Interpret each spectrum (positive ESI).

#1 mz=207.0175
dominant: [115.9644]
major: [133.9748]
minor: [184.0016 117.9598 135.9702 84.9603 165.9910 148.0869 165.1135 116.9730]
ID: Reads as inorganic or metal-containing ion. Estimated probability 0.80. Elutes at 658 s.

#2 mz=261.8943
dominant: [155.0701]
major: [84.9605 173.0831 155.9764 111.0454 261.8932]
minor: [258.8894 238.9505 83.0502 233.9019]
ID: Reads as inorganic or metal-containing ion. This scan alone may not settle the call. Estimated probability 0.73. Elutes at 659 s.

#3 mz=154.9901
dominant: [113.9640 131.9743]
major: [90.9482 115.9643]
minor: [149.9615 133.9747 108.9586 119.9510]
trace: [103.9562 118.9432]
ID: Reads as inorganic or metal-containing ion. Estimated probability 0.80. Elutes at 659 s.

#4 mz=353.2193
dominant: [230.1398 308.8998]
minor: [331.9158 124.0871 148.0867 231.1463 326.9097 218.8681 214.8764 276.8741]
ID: Reads as magnesium adduct ion (MgC13H35N3O4S+). Estimated probability 0.71. Elutes at 659 s.

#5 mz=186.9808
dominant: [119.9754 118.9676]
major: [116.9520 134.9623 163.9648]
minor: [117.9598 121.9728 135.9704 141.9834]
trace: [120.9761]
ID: Reads as inorganic or metal-containing ion. Estimated probability 0.80. Elutes at 660 s.

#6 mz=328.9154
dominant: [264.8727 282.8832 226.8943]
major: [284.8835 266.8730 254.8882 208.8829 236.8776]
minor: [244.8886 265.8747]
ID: Reads as inorganic or metal-containing ion. Estimated probability 0.80. Elutes at 662 s.

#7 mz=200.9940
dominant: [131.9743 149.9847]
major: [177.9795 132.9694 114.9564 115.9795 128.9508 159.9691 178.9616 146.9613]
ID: Reads as inorganic or metal-containing ion. Estimated probability 0.80. Elutes at 662 s.

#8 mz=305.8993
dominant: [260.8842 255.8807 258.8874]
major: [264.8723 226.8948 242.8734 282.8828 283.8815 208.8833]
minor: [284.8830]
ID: Reads as inorganic or metal-containing ion. Estimated probability 0.80. Elutes at 663 s.

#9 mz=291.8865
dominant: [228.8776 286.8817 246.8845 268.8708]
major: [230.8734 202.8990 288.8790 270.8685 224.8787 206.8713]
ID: Reads as inorganic or metal-containing ion. Estimated probability 0.80. Elutes at 663 s.

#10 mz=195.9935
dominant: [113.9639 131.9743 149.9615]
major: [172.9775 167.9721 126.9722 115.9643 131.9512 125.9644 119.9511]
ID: Reads as inorganic or metal-containing ion. Estimated probability 0.80. Elutes at 663 s.

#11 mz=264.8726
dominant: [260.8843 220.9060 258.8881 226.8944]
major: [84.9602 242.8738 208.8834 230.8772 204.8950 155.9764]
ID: Reads as inorganic or metal-containing ion. Estimated probability 0.80. Elutes at 663 s.

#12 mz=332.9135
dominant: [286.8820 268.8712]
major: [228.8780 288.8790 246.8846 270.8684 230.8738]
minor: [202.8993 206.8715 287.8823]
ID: Reads as inorganic or metal-containing ion. Estimated probability 0.80. Elutes at 664 s.

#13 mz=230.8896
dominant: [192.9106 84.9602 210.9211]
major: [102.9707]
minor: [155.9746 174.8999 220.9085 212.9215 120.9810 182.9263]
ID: Reads as inorganic or metal-containing ion. Estimated probability 0.80. Elutes at 664 s.

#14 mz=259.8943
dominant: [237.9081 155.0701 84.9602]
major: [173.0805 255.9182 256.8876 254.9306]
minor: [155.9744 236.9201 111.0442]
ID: Reads as inorganic or metal-containing ion. Estimated probability 0.80. Elutes at 664 s.

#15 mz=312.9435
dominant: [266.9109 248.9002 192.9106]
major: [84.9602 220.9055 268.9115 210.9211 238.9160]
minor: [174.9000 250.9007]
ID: Reads as inorganic or metal-containing ion. Estimated probability 0.80. Elutes at 665 s.

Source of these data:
Species: Homo sapiens
MS platform: Q Exactive
Preparation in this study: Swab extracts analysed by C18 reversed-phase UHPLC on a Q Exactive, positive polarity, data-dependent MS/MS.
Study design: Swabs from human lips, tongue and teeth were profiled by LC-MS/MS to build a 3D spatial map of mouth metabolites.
Method: C18 RP-UHPLC, Q Exactive, positive mode
Material: mouth swab
Project: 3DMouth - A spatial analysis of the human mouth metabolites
